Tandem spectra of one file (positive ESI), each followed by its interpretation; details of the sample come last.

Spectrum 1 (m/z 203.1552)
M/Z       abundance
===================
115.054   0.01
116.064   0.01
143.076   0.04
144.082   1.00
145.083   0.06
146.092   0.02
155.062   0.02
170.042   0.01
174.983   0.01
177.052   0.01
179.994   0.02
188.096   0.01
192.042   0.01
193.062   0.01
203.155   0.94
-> Ion C13H19N2+, likely [M+H]+ of C13H18N2; structure open. Class: Indoles and derivatives. A better scan would help confirm this. (p = 0.81). RT = 1.6 min.
Fragment ions: 144.082 C10H10N+ (loss of C3H9N) | 203.155 precursor

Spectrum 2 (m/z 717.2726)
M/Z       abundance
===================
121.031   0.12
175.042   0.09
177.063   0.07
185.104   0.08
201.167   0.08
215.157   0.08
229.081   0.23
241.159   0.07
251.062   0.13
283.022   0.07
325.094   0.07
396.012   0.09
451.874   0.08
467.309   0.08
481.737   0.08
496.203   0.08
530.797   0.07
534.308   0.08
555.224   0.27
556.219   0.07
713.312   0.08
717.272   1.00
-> Neutral losses: C6H10O5 to 555.224. No confident formula. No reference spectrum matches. RT = 4.4 min

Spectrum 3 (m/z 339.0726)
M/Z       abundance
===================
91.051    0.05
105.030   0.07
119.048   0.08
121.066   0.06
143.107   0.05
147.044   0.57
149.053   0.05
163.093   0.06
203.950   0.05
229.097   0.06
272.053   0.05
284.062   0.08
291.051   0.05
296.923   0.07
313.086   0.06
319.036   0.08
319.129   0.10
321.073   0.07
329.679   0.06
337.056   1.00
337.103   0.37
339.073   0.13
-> Tentative composition C15H15O9+. A better scan would help confirm this. RT = 1.4 min

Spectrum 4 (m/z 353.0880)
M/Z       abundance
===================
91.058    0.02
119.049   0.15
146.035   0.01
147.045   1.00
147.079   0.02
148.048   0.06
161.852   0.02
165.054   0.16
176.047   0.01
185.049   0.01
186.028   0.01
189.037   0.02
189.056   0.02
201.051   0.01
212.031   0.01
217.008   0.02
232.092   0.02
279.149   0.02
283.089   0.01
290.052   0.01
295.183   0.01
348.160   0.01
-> Tentative composition C16H17O9+. (p = 0.64). RT = 2.9 min.
Fragment ions: 119.049 C8H7O+ | 147.045 C9H7O2+ | 165.054 C9H9O3+ (loss of C7H8O6)

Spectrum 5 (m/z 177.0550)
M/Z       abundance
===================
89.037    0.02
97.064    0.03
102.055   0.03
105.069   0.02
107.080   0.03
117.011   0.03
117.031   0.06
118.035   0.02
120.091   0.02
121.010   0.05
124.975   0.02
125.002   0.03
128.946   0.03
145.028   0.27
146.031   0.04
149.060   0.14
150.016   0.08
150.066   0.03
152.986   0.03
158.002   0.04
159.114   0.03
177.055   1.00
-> Ion C10H9O3+, likely [M+H]+ of C10H8O3; structure open. RT = 1.4 min

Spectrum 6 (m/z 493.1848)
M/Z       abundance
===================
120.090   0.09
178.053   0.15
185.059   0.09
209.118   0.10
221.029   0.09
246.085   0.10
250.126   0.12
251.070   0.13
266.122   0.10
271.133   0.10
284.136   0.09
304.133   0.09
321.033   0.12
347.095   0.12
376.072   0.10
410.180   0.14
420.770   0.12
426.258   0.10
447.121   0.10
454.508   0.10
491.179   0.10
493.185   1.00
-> Ion formula C26H30NaO8+; adduct and structure open. This ion alone may not settle the call. RT = 4.9 min

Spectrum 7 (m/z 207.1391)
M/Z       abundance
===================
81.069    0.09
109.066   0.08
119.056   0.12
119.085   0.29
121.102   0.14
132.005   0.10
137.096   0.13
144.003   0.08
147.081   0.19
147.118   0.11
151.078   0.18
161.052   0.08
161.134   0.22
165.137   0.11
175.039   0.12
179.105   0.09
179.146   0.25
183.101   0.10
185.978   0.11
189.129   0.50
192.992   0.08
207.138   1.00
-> Tentative composition C13H19O2+. RT = 2.2 min

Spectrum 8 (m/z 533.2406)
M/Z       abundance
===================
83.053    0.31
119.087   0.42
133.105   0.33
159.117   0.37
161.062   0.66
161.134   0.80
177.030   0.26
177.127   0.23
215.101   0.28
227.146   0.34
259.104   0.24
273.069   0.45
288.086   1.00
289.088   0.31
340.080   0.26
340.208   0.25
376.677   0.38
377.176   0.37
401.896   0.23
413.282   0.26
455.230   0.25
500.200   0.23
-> Tentative composition C28H37O10+. A better scan would help confirm this. RT = 3.6 min

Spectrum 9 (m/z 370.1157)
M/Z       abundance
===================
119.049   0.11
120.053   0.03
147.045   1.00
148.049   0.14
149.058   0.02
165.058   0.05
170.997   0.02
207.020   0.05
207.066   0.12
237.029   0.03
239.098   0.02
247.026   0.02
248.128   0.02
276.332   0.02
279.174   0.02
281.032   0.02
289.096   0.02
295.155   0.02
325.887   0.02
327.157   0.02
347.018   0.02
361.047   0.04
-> Ion C16H20NO9+, likely [M+NH4]+ of C16H16O9; structure open. (p = 0.73). RT = 2.9 min.
Fragment ions: 119.049 C8H7O+ | 147.045 C9H7O2+ | 207.066 C11H11O4+ (loss of C5H9NO5)
Ranked candidates for C16H16O9 [M+NH4]+: COC(=O)CC(C(=O)O)C(OC(=O)C=Cc1ccc(O)cc1)C(=O)O (0.13) | COC(=O)C(CC(=O)O)C(OC(=O)C=Cc1ccc(O)cc1)C(=O)O (in silico) (0.05) | not listed (0.82)

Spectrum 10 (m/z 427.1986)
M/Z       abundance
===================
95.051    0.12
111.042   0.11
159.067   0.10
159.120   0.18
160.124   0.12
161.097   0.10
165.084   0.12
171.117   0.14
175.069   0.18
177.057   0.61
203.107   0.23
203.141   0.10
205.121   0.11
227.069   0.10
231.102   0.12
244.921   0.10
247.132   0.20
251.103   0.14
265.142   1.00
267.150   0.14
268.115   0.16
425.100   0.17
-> Tentative composition C21H31O9+. A better scan would help confirm this. (p = 0.66). RT = 1.4 min.
Fragment ions: 95.051 C6H7O+ | 161.097 C11H13O+ | 171.117 C13H15+ | 177.057 C10H9O3+ | 203.107 C13H15O2+ | 205.121 C13H17O2+ | 227.069 C14H11O3+ | 231.102 C14H15O3+ (loss of C7H16O6) | 247.132 C15H19O3+ (loss of C6H12O6) | 265.142 C15H21O4+ (loss of C6H10O5)

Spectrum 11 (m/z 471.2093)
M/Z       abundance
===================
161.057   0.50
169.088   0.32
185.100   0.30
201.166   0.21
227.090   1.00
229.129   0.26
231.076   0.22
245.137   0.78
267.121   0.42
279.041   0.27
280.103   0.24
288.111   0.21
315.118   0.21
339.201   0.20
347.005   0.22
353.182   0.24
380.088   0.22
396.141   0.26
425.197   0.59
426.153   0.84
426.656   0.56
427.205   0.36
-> Neutral losses: C2H7N to 426.153. No confident formula. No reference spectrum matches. RT = 4.2 min

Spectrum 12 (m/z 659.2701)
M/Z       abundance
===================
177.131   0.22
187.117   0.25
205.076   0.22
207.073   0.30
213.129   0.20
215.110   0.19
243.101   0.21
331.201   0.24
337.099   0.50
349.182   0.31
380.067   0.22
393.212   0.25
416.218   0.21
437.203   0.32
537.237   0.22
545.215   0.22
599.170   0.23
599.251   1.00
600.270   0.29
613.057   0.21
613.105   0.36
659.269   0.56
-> Tentative composition C38H40N2NaO7+. This ion alone may not settle the call. (p = 0.60). RT = 4.2 min.
Fragment ions: 205.076 C14H9N2+ | 207.073 C8H12N2NaO3+ | 213.129 C15H17O+ | 349.182 C23H25O3+ | 599.251 C36H36N2NaO5+ (loss of C2H4O2) | 600.270 C37H39NNaO5+ (loss of CHNO2)

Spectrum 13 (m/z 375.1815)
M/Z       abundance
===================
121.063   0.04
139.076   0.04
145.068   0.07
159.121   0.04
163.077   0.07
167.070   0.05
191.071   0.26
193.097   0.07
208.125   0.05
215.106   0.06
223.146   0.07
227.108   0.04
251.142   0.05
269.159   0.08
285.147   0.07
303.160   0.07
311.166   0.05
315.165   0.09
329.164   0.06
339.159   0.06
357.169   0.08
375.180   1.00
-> Tentative composition C21H27O6+. (p = 0.60). RT = 2.6 min.
Fragment ions: 139.076 C8H11O2+ | 163.077 C10H11O2+ | 167.070 C9H11O3+ | 191.071 C11H11O3+ (loss of C10H16O3) | 215.106 C14H15O2+ (loss of C7H12O4) | 227.108 C15H15O2+ (loss of C6H12O4) | 251.142 C18H19O+ (loss of C3H8O5) | 285.147 C18H21O3+ (loss of C3H6O3) | 303.160 C18H23O4+ (loss of C3H4O2) | 311.166 C20H23O3+ (loss of CH2O2 + H2O) | 339.159 C21H23O4+ (loss of 2 H2O) | 357.169 C21H25O5+ (loss of H2O) | 375.180 precursor

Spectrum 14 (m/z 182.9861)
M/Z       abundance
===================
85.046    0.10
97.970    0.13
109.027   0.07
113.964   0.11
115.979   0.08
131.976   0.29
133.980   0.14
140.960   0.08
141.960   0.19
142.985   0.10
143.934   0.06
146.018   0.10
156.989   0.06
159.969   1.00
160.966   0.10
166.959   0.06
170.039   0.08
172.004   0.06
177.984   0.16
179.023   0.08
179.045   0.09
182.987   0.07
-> Likely inorganic or metal-containing ion. (p = 0.80). RT = 0.6 min

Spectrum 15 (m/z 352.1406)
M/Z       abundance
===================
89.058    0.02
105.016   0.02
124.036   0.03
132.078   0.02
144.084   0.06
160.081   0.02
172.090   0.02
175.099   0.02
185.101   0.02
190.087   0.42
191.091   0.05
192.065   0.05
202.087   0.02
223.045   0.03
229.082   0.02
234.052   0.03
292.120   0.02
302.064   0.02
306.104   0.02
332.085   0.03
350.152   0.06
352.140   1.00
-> Ion C17H22NO7+, likely [M+H]+ of C17H21NO7; structure open. A better scan would help confirm this. (p = 0.89). RT = 1.4 min.
Fragment ions: 190.087 C11H12NO2+ (loss of C6H10O5) | 192.065 C10H10NO3+ (loss of C7H12O4) | 202.087 C12H12NO2+ (loss of C5H10O5) | 292.120 C15H18NO5+ (loss of C2H4O2) | 352.140 precursor
Ranked candidates for C17H21NO7 [M+H]+: Cn1c(=O)cc(COC2OC(CO)C(O)C(O)C2O)c2ccccc21 (in silico) (0.07) | Cn1c(COC2OC(CO)C(O)C(O)C2O)cc(=O)c2ccccc21 (in silico) (0.06) | not listed (0.87)

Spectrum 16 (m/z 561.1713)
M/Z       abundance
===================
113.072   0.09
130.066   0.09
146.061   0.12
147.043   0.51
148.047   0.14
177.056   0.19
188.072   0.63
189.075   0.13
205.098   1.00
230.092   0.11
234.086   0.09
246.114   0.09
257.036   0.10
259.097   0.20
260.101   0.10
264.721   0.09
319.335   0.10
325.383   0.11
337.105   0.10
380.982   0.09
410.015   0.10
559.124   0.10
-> Small ions: 130.066 C9H8N+, 113.072 C5H9N2O+. No confident formula. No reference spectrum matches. RT = 1.3 min

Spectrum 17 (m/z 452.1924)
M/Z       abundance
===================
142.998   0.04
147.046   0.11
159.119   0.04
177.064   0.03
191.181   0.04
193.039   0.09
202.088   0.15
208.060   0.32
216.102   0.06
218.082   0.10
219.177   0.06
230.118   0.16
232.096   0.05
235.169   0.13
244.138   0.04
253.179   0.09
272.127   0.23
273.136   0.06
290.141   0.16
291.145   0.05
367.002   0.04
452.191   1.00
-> Ion C22H30NO9+, likely [M+H]+ of C22H29NO9; structure open. Class: Quinolines and derivatives. A better scan would help confirm this. (p = 0.89). RT = 1.5 min.
Fragment ions: 142.998 C5H3O5+ | 191.181 C14H23+ | 202.088 C12H12NO2+ | 208.060 C10H10NO4+ | 216.102 C13H14NO2+ | 218.082 C12H12NO3+ | 219.177 C15H23O+ | 230.118 C14H16NO2+ | 232.096 C13H14NO3+ | 235.169 C15H23O2+ | 253.179 C15H25O3+ (loss of C7H5NO6) | 272.127 C16H18NO3+ (loss of C6H12O6) | 273.136 C13H21O6+ (loss of C9H9NO3) | 290.141 C16H20NO4+ (loss of C6H10O5) | 452.191 precursor

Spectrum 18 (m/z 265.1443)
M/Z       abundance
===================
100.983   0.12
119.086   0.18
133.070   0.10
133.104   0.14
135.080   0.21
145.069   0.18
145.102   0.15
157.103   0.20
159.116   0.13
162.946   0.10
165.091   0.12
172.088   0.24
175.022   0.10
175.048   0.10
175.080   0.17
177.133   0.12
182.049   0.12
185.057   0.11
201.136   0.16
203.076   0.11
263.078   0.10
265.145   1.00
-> Ion C15H21O4+, likely [M+H]+ of C15H20O4; structure open. RT = 1.4 min

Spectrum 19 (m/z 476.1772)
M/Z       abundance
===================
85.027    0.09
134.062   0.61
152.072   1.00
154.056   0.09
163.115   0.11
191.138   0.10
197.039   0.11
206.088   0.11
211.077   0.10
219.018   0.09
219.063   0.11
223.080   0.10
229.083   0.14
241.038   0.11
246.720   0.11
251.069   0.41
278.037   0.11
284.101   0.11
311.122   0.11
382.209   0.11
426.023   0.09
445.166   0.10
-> [M+H]+ of C20H29NO12; a weak lead is NC(=O)C(OC1OC(COC2OC(CO)C(O)C(O)C2O)C(O)C(O)C1O)c1ccccc1 or something close to it. (p = 0.58). RT = 2.0 min.
Fragment ions: 85.027 C4H5O2+ | 152.072 C8H10NO2+ | 211.077 C14H11O2+ | 223.080 C8H15O7+ | 251.069 C16H11O3+ | 278.037 C5H12NO12+ (loss of C15H18) | 284.101 C9H18NO9+ (loss of C11H12O3)
Ranked candidates for C20H29NO12 [M+H]+: NC(=O)C(OC1OC(COC2OC(CO)C(O)C(O)C2O)C(O)C(O)C1O)c1ccccc1 (0.18) | not listed (0.82)

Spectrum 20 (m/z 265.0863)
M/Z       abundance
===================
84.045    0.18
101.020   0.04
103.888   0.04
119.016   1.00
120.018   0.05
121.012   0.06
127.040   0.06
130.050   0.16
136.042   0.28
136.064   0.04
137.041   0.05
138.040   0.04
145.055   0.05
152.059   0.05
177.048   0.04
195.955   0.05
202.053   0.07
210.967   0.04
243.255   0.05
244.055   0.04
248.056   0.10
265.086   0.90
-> Tentative composition C9H17N2O5S+. Class: Carboxylic acids and derivatives. (p = 0.54). RT = 0.4 min.
Fragment ions: 84.045 C4H6NO+ (loss of C5H11NO4S) | 119.016 C4H7O2S+ (loss of C5H10N2O3) | 121.012 C7H5S+ (loss of C2H12N2O5) | 127.040 C6H7O3+ (loss of C3H10N2O2S) | 130.050 C5H8NO3+ (loss of C4H9NO2S) | 136.042 C4H10NO2S+ (loss of C5H7NO3) | 137.041 C8H9S+ (loss of CH8N2O5) | 138.040 C3H8NO5+ (loss of C6H9NS) | 202.053 C8H12NO3S+ (loss of CH5NO2) | 265.086 precursor
Ranked candidates for C9H16N2O5S [M+H]+: Glutamyl-S-methylcysteine, CSCC(NC(=O)CCC(N)C(=O)O)C(=O)O (0.19) | NC(CCC(=O)NC(CCS)C(=O)O)C(=O)O (in silico) (0.03) | not listed (0.78)

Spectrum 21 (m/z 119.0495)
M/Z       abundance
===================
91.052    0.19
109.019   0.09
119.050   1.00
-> Ion formula C8H7O+; adduct and structure open. A better scan would help confirm this. RT = 1.4 min

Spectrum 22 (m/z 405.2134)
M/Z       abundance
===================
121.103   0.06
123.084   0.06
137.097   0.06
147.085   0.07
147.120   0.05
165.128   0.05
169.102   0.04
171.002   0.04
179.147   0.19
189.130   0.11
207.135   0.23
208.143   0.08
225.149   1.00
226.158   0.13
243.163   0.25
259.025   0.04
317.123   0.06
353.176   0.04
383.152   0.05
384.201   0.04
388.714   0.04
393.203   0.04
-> Tentative composition C19H33O9+. (p = 0.60). RT = 2.3 min.
Fragment ions: 137.097 C9H13O+ | 165.128 C11H17O+ | 225.149 C13H21O3+ (loss of C6H12O6) | 317.123 C14H21O8+ (loss of C5H12O)
Ranked candidates for C19H32O9 [M+H]+: Breyniaionoside A, CC1CC(=O)CC(C)(C)C1(O)C=CC(CO)OC1OC(CO)C(O)C(O)C1O (0.20) | CC(=CC(C)(C)C(=O)O)CC(=O)CCC(C)OC1OC(CO)C(O)C(O)C1O (0.04) | not listed (0.76)

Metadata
Organism or sample type: Citrus sinensis
Mass spectrometer: maXis 4G
Preparation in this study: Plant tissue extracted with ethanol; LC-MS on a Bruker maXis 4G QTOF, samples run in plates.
Sample metadata: hlb disease rating: 3; material: Roots; genotype: rootstock: Swingle; strain: Hamlin
Dataset: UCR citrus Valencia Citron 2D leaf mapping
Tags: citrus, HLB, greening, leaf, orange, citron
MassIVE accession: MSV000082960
